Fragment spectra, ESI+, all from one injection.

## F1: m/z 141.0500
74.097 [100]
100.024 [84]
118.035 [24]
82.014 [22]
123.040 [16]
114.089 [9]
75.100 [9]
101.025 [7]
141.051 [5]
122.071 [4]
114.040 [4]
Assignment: Mass differences fit H2O to 123.040. Formula: undetermined. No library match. tR 0.2 min.

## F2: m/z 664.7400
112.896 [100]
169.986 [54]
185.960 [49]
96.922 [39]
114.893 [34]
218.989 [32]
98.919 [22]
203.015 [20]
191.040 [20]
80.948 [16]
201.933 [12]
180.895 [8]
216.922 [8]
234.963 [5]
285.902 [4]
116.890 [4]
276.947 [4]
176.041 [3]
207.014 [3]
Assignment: Reads as inorganic or metal-containing ion. Confidence 0.65. tR 0.2 min.

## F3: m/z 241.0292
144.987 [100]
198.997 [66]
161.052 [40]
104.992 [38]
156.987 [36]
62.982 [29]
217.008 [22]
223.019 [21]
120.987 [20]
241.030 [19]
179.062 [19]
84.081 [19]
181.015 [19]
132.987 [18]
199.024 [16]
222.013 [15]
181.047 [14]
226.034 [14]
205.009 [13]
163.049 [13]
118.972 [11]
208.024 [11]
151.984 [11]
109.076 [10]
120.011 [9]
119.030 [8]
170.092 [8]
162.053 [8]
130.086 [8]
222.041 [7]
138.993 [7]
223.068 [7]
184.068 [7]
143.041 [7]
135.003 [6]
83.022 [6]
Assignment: Mass differences fit H2O to 223.019, 2 H2O to 205.009. Formula: undetermined. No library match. tR 0.3 min.

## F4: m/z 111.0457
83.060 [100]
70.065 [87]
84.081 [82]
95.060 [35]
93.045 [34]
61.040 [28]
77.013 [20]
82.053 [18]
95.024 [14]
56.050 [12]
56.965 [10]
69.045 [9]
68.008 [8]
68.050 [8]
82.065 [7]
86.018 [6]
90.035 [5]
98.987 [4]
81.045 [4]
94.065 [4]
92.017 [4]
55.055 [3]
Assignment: Formula: undetermined. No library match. tR 0.3 min.

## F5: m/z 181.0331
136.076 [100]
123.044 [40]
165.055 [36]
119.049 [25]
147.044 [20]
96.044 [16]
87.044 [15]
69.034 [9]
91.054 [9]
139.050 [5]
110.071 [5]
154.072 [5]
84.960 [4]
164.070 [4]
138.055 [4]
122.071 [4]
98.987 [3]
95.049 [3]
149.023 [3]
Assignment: By mass alone: 123.044 C7H7O2+, 91.054 C7H7+, 69.034 C4H5O+. Formula: undetermined. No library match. tR 0.3 min.

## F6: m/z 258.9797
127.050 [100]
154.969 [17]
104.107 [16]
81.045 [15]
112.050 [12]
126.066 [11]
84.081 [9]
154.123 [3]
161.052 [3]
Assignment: Formula: undetermined. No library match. tR 0.3 min.

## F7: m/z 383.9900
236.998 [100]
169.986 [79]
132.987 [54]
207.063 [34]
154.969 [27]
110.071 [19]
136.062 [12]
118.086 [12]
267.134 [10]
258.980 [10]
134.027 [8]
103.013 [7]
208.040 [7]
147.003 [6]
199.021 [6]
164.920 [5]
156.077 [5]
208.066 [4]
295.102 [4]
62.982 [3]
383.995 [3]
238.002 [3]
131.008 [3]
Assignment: By mass alone: 136.062 C5H6N5+, 118.086 C5H12NO2+, 110.071 C5H8N3+. Possible markers: 110.071 (histidine immonium). Formula: undetermined. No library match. tR 0.3 min.

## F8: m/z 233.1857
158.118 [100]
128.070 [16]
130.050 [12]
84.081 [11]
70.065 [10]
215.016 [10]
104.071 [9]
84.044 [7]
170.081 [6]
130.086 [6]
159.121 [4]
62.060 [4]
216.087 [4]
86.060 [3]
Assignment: Ion C11H25N2O3+, likely [M+H]+ of C11H24N2O3; structure open. Confidence 0.73. tR 0.3 min.
Peak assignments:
- 70.065 C4H8N+
- 84.044 C4H6NO+
- 84.081 C5H10N+
- 104.071 C4H10NO2+
- 128.070 C6H10NO2+
- 130.086 C6H12NO2+
- 158.118 C8H16NO2+ (loss of C3H9NO)

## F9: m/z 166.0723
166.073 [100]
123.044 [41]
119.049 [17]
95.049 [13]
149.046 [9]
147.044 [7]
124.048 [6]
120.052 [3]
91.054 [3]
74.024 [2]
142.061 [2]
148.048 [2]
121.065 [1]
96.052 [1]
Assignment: Best ion formula, uncertain: C6H8N5O+. tR 0.3 min.

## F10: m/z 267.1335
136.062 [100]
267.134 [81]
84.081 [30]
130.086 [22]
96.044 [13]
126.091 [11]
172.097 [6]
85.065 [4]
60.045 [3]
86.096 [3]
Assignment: The ion is C13H19N2O4+. A better scan would help confirm this. tR 0.4 min.

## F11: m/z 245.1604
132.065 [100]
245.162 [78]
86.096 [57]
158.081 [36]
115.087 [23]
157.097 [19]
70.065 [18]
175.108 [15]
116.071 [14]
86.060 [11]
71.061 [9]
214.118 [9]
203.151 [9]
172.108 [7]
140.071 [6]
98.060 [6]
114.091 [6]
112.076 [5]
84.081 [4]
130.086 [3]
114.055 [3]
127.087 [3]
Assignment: Best ion formula, uncertain: C10H21N4O3+. The call may need more than this one scan. Confidence 0.75. tR 0.4 min.
Peak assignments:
- 70.065 C4H8N+
- 71.061 C3H7N2+
- 84.081 C5H10N+
- 86.060 C4H8NO+
- 86.096 C5H12N+
- 98.060 C5H8NO+
- 112.076 C6H10NO+
- 114.091 C6H12NO+
- 115.087 C5H11N2O+
- 116.071 C5H10NO2+
- 132.065 C5H10NO3+
- 140.071 C7H10NO2+
- 157.097 C7H13N2O2+ (loss of C3H8N2O)
- 158.081 C7H12NO3+ (loss of C3H9N3)
- 172.108 C7H14N3O2+ (loss of C3H7NO)
- 175.108 C7H15N2O3+ (loss of C3H6N2)
- 203.151 C8H19N4O2+ (loss of C2H2O)
- 214.118 C9H16N3O3+ (loss of CH5N)
- 245.162 C10H21N4O3+ (precursor)

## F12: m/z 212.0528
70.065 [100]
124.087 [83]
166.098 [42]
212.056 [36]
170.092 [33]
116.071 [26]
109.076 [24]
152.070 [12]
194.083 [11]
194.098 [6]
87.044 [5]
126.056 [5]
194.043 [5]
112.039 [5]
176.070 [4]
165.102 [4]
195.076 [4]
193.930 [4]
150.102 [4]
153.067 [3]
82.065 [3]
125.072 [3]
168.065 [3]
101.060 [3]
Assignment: Best ion formula, uncertain: C7H11NNaO5+. The call may need more than this one scan. Much of the strong signal is not assigned to this ion. tR 0.4 min.

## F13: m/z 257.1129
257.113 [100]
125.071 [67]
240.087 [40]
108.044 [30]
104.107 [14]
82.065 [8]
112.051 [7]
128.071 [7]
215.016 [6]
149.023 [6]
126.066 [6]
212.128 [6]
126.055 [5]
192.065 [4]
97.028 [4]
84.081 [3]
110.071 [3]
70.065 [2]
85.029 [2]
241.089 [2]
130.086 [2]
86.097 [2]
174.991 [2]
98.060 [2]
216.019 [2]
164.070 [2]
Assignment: Tentatively 1-(beta-Ribofuranosyl)-1,4-dihydronicotinamide, NC(=O)C1=CN(C2OC(CO)C(O)C2O)C=CC1 (C11H16N2O5, [M+H]+). Confidence 0.51. tR 0.4 min.
Peak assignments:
- 82.065 C5H8N+
- 84.081 C5H10N+
- 97.028 C5H5O2+
- 104.107 C5H14NO+
- 108.044 C6H6NO+
- 125.071 C6H9N2O+
- 126.055 C6H8NO2+
- 128.071 C6H10NO2+
- 149.023 C8H5O3+
- 192.065 C10H10NO3+ (loss of CH7NO2)
- 240.087 C11H14NO5+ (loss of NH3)
- 257.113 C11H17N2O5+ (precursor)
Candidates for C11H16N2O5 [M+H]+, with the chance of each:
- 1-(beta-Ribofuranosyl)-1,4-dihydronicotinamide, NC(=O)C1=CN(C2OC(CO)C(O)C2O)C=CC1: 51%
- O=C(NC1OC(CO)C(O)C1O)C1=CN=CCC1: 4%
- none of these: 45%

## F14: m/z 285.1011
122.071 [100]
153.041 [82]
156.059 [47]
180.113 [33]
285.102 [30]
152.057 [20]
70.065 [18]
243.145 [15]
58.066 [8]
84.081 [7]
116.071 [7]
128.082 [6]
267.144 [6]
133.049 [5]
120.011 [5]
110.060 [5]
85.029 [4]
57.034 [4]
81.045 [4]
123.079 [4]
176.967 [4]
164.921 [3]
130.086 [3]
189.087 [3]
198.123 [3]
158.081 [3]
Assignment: Mass differences fit C5H7NO3 to 156.059. By mass alone: 133.049 C5H9O4+, 128.082 C5H10N3O+, 122.071 C6H8N3+, 116.071 C5H10NO2+, 84.081 C5H10N+, 70.065 C4H8N+, 58.066 C3H8N+. Possible markers: 70.065 (proline immonium). Tentative formulas, best first: C11H17N4O3S+ (score 0.34, explains 80%). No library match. tR 0.4 min.

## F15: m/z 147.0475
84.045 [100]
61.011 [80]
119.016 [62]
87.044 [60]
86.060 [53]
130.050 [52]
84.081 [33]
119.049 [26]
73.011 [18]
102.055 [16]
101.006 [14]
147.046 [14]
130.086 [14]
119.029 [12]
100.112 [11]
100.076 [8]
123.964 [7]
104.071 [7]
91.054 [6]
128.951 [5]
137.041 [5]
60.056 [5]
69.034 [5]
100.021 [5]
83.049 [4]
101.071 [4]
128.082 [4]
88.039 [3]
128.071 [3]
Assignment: Mass differences fit C2H4 to 119.016, C2H6O to 101.006. By mass alone: 87.044 C4H7O2+, 86.060 C4H8NO+, 84.045 C4H6NO+. Possible markers: 84.045 (glutamate or glutamine fragment). Formula: undetermined. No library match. tR 0.4 min.

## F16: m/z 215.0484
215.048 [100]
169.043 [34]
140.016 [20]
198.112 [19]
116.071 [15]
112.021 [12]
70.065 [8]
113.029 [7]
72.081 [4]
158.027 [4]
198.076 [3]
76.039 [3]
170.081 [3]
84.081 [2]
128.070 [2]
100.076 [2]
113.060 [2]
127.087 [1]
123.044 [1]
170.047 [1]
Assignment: Tentatively 2-[[2-(4-methyl-1,3-thiazol-5-yl)acetyl]amino]acetic acid, Cc1ncsc1CC(=O)NCC(=O)O (C8H10N2O3S, [M+H]+). Likely class: Carboxylic acids and derivatives. Confidence 0.63. tR 0.4 min.
Peak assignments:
- 70.065 C4H8N+
- 76.039 C2H6NO2+
- 84.081 C5H10N+
- 100.076 C5H10NO+
- 112.021 C5H6NS+
- 113.060 C6H9O2+
- 116.071 C5H10NO2+ (loss of C3HNOS)
- 128.070 C6H10NO2+ (loss of C2HNOS)
- 140.016 C6H6NOS+ (loss of C2H5NO2)
- 158.027 C6H8NO2S+ (loss of C2H3NO)
- 169.043 C7H9N2OS+ (loss of CH2O2)
- 215.048 C8H11N2O3S+ (precursor)
Candidates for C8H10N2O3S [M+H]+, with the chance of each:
- 2-[[2-(4-methyl-1,3-thiazol-5-yl)acetyl]amino]acetic acid, Cc1ncsc1CC(=O)NCC(=O)O: 63%
- none of these: 37%

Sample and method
Species: Mus musculus
Mass spectrometer: Q Exactive
Preparation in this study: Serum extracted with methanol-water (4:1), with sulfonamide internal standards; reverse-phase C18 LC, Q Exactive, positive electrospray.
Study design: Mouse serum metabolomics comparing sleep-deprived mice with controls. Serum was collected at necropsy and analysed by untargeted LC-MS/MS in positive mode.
Strain: C57BL/6N
Method: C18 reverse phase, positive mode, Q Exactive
Extract: methanol-water (4:1)
Health: healthy
Material: serum
Treatment: control (no sleep deprivation)
Data set: ONR Primary - plasma
Keywords: sleep, GNPS, plasma, metabolomics
